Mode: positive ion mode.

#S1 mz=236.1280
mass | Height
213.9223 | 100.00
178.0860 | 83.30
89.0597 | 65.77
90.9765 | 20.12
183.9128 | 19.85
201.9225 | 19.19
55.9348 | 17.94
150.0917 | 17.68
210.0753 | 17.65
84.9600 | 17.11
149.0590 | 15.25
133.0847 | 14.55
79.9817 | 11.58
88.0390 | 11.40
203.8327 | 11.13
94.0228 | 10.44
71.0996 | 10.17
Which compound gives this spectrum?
Tentative composition C13H18NO3+. Some main peaks are unassigned, so the spectrum may be mixed. Retention time: 1.9 min.

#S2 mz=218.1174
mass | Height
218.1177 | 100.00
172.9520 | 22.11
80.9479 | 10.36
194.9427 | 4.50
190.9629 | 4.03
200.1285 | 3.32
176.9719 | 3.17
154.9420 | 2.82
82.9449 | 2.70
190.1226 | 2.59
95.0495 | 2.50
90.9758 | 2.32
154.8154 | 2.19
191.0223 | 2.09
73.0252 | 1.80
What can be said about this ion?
Likely inorganic or metal-containing ion. Estimated probability 0.80. Retention time: 3.3 min.

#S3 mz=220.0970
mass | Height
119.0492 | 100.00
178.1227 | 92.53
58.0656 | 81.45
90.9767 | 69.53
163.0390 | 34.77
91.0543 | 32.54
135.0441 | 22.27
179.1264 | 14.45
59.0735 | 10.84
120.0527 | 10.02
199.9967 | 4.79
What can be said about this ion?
Tentative composition C12H14NO3+. This scan alone may not settle the call. Estimated probability 0.70. Retention time: 1.3 min.
Annotated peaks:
- 58.0656 C3H8N+
- 91.0543 C7H7+
- 119.0492 C8H7O+
- 135.0441 C8H7O2+ loss of C4H7NO
- 163.0390 C9H7O3+ loss of C3H7N

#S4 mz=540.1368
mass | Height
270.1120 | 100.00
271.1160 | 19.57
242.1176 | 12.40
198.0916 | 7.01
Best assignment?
Formula candidates: C20H30NO14S+ 0.22. Retention time: 2.8 min.

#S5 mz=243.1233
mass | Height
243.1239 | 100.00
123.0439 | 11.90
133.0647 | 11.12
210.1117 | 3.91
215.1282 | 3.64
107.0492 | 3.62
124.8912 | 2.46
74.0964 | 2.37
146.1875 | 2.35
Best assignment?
Losses from the precursor: CO to 215.1282. Fragments with one fitting formula: 123.0439 C7H7O2+, 107.0492 C7H7O+, 74.0964 C4H12N+. Retention time: 0.7 min.

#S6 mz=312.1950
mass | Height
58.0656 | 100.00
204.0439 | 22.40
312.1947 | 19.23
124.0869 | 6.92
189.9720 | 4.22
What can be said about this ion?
C20H26NO2+; most likely C20H25NO2 as [M+H]+. No structure assigned. Estimated probability 0.86. Retention time: 2.9 min.
Annotated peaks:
- 58.0656 C3H8N+
- 312.1947 C20H26NO2+ (precursor)

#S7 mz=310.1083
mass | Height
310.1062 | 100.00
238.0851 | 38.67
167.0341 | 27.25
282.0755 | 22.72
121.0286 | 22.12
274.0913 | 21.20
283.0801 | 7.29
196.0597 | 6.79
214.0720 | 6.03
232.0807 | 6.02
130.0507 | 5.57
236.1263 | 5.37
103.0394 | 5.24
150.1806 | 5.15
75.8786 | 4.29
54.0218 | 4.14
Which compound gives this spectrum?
C18H16NO4+; most likely C18H15NO4 as [M+H]+. No structure assigned. This scan alone may not settle the call. Estimated probability 0.71. Retention time: 2.5 min.
Annotated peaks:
- 103.0394 C4H7O3+
- 121.0286 C7H5O2+
- 130.0507 C5H8NO3+
- 167.0341 C8H7O4+
- 196.0597 C9H10NO4+
- 238.0851 C15H12NO2+ loss of C3H4O2
- 282.0755 C16H12NO4+ loss of C2H4
- 310.1062 C18H16NO4+ (precursor)

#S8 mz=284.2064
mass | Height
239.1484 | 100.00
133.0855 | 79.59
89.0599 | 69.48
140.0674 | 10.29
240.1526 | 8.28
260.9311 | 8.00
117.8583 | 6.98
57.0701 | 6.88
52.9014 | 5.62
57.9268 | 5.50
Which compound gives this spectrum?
C12H30NO6+; most likely C12H26O6 as [M+NH4]+. No structure assigned. Likely class: Organooxygen compounds. Estimated probability 0.90. Retention time: 1.0 min.
Annotated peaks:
- 57.0701 C4H9+
- 89.0599 C4H9O2+
- 133.0855 C6H13O3+
- 239.1484 C10H23O6+ loss of C2H7N
Possible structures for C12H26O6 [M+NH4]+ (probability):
- 3,6,9,12,15-Pentaoxaheptadecan-1-ol, CCOCCOCCOCCOCCOCCO (0.44)
- not listed (0.56)

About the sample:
Source: Mus musculus
Mass spectrometer: Q Exactive
Preparation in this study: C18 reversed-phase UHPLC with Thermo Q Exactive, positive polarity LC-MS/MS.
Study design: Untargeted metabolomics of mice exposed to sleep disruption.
Strain: C57BL/6N
Method: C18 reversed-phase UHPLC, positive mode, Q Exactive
Material: standard mix
Run type: standard
Study: ONR MouseStudy
